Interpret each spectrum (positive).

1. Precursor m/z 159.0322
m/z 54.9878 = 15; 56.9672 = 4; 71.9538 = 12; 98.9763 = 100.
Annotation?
Reads as inorganic or metal-containing ion. Estimated probability 0.80. RT 18.3 min.

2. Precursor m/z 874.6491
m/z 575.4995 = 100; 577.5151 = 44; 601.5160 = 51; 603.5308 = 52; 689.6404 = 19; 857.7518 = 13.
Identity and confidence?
Best ion formula, uncertain: C48H93NO10P+. Estimated probability 0.69. RT 11.2 min.

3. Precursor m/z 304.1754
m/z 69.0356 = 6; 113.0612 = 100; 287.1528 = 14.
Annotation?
Formula candidates: C14H26NO6+ 0.75. Small ions: 113.0612 C6H9O2+. RT 11.5 min.

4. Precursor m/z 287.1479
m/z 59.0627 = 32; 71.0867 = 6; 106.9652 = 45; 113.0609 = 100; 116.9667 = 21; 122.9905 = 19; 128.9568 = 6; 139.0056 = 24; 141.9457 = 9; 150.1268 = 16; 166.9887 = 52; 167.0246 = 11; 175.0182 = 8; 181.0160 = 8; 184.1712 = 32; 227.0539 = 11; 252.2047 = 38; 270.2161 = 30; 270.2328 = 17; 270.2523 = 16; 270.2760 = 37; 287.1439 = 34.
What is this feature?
[M+H]+ of C14H22O6, probably C=C(C)C(=O)OCCOCCOCCOC(=O)C(=C)C. RT 19.6 min.

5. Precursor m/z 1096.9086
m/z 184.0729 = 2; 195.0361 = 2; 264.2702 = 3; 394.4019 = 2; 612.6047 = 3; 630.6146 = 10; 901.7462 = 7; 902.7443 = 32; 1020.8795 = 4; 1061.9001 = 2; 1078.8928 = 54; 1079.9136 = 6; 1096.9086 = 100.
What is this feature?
Best ion formula, uncertain: C66H123NNaO9+. This ion alone may not settle the call. Estimated probability 0.61. RT 9.8 min.
Peaks:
- 264.2702: C18H34N+
- 612.6047: C40H79NNaO+
- 630.6146: C40H81NNaO2+
- 1079.9136: C66H122NNaO8+•
- 1096.9086: C66H123NNaO9+ precursor

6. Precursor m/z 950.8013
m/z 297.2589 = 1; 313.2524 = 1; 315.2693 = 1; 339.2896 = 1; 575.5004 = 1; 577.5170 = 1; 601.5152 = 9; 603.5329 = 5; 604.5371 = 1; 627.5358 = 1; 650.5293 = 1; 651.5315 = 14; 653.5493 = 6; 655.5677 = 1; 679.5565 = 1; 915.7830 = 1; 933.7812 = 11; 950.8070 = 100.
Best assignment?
Best ion formula, uncertain: C61H106NO6+. What was isolated is the M+2 isotope of that ion. RT 10.4 min.

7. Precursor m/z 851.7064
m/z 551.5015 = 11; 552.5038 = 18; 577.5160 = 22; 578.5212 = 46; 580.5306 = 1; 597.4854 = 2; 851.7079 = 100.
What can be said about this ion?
The ion is C53H96NaO6+. This ion alone may not settle the call. RT 11.7 min.

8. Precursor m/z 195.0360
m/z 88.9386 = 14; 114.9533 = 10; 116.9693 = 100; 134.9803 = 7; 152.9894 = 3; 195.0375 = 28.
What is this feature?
Reads as inorganic or metal-containing ion. Estimated probability 0.80. RT 11.3 min.

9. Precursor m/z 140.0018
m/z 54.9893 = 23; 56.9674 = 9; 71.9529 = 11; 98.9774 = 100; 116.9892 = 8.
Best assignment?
Reads as inorganic or metal-containing ion. Estimated probability 0.80. RT 18.0 min.

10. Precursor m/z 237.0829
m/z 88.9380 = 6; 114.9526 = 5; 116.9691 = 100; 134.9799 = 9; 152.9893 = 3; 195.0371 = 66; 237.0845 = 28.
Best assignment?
Likely calcium adduct ion: CaC8H21O3S+. Estimated probability 0.93. RT 11.1 min.

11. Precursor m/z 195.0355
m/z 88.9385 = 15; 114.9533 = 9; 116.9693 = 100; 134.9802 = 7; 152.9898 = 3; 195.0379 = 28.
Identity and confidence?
Reads as inorganic or metal-containing ion. Estimated probability 0.80. RT 11.1 min.

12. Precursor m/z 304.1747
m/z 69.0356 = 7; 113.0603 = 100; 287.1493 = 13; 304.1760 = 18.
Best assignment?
[M+NH4]+ of C14H22O6; a weak lead is C=C(C)C(=O)OCCOCCOCCOC(=O)C(=C)C or something close to it. Estimated probability 0.52. RT 19.5 min.
Peaks:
- 113.0603: C6H9O2+
- 287.1493: C14H23O6+ (loss of NH3)
- 304.1760: C14H26NO6+ precursor
Candidates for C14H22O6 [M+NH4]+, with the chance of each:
- C=C(C)C(=O)OCCOCCOCCOC(=O)C(=C)C 47%
- something else 53%

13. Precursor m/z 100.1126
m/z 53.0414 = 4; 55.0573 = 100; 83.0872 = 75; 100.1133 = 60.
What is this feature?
The ion is C6H14N+. RT 18.4 min.

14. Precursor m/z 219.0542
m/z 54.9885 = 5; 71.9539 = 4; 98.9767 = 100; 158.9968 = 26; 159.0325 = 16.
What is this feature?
Reads as metal adduct ion. Estimated probability 0.60. RT 18.3 min.

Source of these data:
Species: Mus musculus
Study design: Male mice of three strains (BKS, BL6, BTBR) with wild-type or db/+ or ob/+ genotypes were fed a control diet or a 54% lard high-fat diet for about 32 weeks. Lipidomics of sciatic nerve was used to find lipid changes linked to diet-induced peripheral neuropathy.
Material: sciatic nerve
Strain: BTBR
Method: QTOF positive mode
Treatment: control diet
Time: 36 weeks of age
Genotype: wild type
Title: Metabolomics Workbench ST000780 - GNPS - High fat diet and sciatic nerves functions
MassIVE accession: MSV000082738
